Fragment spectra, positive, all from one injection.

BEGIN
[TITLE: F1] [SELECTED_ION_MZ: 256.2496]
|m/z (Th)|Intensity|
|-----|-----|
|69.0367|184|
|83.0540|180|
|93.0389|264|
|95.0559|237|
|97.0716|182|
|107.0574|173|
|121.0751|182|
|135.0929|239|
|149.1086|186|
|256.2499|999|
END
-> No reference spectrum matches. Formula: undetermined. RT 255 s.

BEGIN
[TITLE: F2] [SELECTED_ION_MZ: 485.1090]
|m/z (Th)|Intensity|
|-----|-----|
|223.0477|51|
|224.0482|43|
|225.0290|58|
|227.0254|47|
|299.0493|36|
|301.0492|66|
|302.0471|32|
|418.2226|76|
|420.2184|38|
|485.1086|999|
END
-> Reads as siloxane background ion. This scan alone may not settle the call. (p = 0.93). RT 257 s.

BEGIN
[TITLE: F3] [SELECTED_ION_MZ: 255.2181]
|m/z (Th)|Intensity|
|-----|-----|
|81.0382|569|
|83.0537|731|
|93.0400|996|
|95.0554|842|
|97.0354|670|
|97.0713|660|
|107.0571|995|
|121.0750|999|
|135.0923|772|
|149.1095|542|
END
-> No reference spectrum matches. Formula: undetermined. RT 259 s.

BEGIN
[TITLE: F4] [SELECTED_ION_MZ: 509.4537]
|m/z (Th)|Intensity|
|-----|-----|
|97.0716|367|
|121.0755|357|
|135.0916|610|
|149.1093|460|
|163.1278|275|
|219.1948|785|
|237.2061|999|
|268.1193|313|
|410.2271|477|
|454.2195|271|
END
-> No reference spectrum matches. Formula: undetermined. Fragments with one fitting formula: 135.0916 C8H11N2+, 121.0755 C7H9N2+. RT 265 s.

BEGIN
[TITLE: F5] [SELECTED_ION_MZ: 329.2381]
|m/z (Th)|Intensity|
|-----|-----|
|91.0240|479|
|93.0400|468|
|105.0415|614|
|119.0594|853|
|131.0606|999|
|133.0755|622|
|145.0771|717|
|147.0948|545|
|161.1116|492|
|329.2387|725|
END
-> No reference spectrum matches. Formula: undetermined. RT 266 s.

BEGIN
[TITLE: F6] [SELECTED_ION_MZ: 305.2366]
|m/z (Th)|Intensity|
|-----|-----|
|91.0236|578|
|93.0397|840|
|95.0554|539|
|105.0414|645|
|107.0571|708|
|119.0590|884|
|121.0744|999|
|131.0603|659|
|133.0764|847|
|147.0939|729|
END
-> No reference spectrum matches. Formula: undetermined. RT 272 s.

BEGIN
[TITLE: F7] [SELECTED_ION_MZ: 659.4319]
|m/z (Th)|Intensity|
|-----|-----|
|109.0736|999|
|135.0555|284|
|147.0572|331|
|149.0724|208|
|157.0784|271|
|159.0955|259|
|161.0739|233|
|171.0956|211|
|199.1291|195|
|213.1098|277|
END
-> Ion formula probably C42H59O6+. This ion alone may not settle the call. Some main peaks are unassigned, so the spectrum may be mixed. RT 281 s.

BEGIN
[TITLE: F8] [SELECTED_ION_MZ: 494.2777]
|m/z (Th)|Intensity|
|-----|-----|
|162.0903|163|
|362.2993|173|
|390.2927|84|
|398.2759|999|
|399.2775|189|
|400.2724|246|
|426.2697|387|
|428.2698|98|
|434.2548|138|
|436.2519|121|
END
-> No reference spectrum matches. Formula: undetermined. Losses from the precursor: C2H4O2 to 434.2548. RT 286 s.

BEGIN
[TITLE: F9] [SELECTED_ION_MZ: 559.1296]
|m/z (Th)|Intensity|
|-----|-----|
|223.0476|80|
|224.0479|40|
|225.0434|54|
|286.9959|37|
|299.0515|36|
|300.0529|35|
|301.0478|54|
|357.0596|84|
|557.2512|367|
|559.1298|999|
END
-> Ion formula probably C26H25ClN6NaO3S+. This scan alone may not settle the call. RT 304 s.

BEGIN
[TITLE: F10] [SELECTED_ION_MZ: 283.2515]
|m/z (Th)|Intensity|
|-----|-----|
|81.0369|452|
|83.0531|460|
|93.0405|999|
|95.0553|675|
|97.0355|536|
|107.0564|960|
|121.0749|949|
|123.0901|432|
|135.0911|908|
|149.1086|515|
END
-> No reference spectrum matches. Formula: undetermined. RT 308 s.

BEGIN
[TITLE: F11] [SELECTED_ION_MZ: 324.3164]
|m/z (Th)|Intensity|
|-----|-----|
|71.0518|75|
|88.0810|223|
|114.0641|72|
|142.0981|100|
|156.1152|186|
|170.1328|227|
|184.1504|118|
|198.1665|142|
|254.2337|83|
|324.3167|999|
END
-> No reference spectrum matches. Formula: undetermined. RT 309 s.

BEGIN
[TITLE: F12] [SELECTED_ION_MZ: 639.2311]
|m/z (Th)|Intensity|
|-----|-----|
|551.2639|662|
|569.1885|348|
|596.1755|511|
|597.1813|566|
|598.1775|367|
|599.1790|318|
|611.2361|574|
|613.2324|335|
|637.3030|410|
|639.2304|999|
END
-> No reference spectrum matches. Formula: undetermined. Losses from the precursor: CO to 611.2361, C3H6 to 597.1813. RT 309 s.

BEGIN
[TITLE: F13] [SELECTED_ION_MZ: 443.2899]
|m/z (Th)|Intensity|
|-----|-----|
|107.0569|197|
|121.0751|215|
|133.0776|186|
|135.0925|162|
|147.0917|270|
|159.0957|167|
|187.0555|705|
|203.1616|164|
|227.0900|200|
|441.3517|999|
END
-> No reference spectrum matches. Formula: undetermined. Fragments with one fitting formula: 147.0917 C9H11N2+. RT 327 s.

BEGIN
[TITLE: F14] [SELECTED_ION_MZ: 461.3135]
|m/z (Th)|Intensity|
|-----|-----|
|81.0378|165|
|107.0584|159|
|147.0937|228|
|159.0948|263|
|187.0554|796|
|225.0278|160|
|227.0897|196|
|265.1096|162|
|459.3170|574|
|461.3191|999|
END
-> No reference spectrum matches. Formula: undetermined. RT 327 s.

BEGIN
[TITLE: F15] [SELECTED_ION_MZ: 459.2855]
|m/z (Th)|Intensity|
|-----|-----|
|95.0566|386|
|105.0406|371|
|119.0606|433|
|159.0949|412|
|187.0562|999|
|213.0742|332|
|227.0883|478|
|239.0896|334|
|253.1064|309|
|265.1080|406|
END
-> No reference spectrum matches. Formula: undetermined. Fragments with one fitting formula: 119.0606 C7H7N2+. RT 329 s.

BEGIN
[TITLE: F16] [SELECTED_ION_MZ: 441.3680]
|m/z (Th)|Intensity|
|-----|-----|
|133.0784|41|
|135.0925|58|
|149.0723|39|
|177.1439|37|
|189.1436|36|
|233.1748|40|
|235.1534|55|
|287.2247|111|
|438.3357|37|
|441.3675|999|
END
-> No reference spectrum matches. Formula: undetermined. RT 334 s.

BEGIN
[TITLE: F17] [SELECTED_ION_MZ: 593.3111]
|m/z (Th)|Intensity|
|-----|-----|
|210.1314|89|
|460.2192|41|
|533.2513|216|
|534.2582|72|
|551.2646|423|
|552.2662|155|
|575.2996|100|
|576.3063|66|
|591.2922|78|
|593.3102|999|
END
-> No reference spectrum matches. Formula: undetermined. Losses from the precursor: H2O to 575.2996, C3H6 to 551.2646. RT 339 s.

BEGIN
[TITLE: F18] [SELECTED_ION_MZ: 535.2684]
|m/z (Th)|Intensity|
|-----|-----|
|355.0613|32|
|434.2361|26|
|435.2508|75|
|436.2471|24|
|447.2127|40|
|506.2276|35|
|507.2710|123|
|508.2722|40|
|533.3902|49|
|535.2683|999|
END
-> Ion formula probably C30H40NaO7+. (p = 0.74). RT 341 s.

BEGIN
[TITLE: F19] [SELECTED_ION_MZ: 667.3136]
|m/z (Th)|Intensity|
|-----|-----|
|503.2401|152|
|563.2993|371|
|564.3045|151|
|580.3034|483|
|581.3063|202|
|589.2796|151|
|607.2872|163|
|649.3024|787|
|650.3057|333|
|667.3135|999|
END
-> Ion formula probably C38H43N4O7+. RT 346 s.

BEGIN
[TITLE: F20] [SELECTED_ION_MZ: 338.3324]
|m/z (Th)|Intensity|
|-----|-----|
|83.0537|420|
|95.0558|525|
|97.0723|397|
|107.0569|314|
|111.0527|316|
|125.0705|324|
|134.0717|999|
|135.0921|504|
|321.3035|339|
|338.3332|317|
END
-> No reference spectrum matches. Formula: undetermined. Fragments with one fitting formula: 135.0921 C8H11N2+. RT 355 s.

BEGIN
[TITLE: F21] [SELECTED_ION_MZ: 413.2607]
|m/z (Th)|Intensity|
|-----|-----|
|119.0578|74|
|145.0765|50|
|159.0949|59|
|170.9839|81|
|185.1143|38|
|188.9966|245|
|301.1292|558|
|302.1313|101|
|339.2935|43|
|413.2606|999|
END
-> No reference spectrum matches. Formula: undetermined. Fragments with one fitting formula: 145.0765 C9H9N2+. RT 359 s.

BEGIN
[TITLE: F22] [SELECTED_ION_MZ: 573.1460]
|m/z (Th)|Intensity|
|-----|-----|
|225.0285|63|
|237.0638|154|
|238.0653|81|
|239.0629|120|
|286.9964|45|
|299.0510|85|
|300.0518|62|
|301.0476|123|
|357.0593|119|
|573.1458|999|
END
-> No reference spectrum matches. Formula: undetermined. RT 361 s.

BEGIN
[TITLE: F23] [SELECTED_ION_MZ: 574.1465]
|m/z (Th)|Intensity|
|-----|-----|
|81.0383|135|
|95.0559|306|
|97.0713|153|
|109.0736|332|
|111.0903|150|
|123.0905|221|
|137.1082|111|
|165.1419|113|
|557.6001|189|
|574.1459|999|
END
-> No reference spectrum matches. Formula: undetermined. RT 363 s.

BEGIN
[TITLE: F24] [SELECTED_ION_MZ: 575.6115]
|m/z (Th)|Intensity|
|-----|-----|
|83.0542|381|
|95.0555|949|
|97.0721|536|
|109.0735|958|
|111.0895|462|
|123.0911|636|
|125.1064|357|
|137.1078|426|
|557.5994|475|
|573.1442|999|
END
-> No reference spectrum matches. Formula: undetermined. Losses from the precursor: H2O to 557.5994. Fragments with one fitting formula: 137.1078 C8H13N2+, 123.0911 C7H11N2+. RT 364 s.

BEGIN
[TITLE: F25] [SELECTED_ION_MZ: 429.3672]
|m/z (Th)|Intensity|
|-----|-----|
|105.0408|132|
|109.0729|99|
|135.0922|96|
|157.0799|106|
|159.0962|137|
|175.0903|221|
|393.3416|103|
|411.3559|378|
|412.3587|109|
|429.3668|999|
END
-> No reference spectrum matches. Formula: undetermined. Losses from the precursor: H2O to 411.3559. Fragments with one fitting formula: 135.0922 C8H11N2+. RT 374 s.

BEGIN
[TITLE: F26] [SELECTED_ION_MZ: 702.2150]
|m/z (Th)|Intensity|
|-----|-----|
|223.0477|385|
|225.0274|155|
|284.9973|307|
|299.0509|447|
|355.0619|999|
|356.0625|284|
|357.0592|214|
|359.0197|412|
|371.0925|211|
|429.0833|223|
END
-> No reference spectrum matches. Candidate ion formulas, none certain: C32H36N3O15+ (score 0.23, explains 100%). RT 378 s.

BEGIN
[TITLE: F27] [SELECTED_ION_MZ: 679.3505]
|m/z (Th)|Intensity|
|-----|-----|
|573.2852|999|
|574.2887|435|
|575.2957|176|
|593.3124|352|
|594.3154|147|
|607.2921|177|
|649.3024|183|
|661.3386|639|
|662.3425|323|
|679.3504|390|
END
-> Ion formula probably C40H47N4O6+. This scan alone may not settle the call. (p = 0.60). RT 379 s.

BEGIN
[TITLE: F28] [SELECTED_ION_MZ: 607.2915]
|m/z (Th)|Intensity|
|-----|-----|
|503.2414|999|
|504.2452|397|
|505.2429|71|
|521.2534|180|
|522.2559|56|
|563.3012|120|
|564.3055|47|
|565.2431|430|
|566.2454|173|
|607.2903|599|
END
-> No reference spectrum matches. Formula: undetermined. Losses from the precursor: C3H6 to 565.2431, CO2 to 563.3012. RT 381 s.

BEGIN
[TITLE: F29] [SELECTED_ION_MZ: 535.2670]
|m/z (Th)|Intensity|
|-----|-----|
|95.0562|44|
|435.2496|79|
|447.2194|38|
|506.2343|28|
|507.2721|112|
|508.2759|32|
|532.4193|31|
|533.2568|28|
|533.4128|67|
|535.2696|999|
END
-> Assigned ions: 507.2721 C29H40NaO6+, 435.2496 C26H36NaO4+. Ion formula probably C30H40NaO7+. RT 390 s.

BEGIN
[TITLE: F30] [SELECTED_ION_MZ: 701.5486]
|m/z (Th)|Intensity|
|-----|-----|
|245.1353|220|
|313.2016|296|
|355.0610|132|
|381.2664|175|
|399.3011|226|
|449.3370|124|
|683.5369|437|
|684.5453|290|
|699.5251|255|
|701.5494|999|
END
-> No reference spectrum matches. Formula: undetermined. Losses from the precursor: H2O to 683.5369. RT 392 s.

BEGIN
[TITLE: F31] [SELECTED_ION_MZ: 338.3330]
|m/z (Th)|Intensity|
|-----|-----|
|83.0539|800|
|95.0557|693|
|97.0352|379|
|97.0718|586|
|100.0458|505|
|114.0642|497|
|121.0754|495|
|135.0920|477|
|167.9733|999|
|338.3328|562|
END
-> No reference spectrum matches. Formula: undetermined. Fragments with one fitting formula: 135.0920 C8H11N2+. RT 394 s.

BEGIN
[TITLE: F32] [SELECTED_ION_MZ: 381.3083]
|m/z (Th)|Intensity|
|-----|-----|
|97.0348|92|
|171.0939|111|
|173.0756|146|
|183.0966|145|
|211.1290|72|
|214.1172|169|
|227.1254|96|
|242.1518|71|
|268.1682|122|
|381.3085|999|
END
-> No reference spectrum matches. Formula: undetermined. RT 401 s.

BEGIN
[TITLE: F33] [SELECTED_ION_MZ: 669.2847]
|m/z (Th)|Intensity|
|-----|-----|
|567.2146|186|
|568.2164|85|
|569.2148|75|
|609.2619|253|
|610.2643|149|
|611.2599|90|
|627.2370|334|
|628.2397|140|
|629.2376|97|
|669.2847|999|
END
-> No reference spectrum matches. Formula: undetermined. Losses from the precursor: C3H6 to 627.2370, C2H4O2 to 609.2619. RT 412 s.

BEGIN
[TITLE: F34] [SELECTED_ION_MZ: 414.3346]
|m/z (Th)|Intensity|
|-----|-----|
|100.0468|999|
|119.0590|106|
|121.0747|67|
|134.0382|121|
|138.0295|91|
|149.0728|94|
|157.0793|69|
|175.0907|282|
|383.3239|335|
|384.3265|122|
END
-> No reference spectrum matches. Formula: undetermined. Fragments with one fitting formula: 138.0295 C5H4N3O2+. RT 413 s.

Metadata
Organism: Moorena sp.
MS platform: impact HD
Run details: latitude and longitude as deposited: 14.28 S, 170.64 W; material: cyanobacterial biomass; setting: American Samoa; extract: dichloromethane-methanol (2:1)
Title: Moorena bouillonii extracts
MassIVE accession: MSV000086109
